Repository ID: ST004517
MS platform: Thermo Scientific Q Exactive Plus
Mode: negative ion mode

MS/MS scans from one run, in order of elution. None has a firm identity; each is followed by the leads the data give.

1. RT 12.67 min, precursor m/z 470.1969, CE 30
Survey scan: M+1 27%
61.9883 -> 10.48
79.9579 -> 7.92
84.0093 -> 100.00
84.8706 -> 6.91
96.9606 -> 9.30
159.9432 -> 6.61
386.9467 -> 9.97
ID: Ranked ion formulas (unconfirmed): C21H32N3O7S-, score 0.18.

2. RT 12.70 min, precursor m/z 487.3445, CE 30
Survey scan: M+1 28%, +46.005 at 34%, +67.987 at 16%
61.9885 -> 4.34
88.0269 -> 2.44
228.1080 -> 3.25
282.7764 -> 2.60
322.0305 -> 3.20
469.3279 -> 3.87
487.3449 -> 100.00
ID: Ion formula C30H47O5-; adduct and structure open. A better scan would help confirm this.

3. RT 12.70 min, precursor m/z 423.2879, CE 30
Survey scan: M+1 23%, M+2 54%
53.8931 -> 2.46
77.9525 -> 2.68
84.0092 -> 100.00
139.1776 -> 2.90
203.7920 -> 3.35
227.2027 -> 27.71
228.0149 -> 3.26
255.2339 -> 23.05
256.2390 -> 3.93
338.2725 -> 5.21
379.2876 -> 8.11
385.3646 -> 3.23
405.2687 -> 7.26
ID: Ranked ion formulas (unconfirmed): C23H39N2O5-, score 0.08.
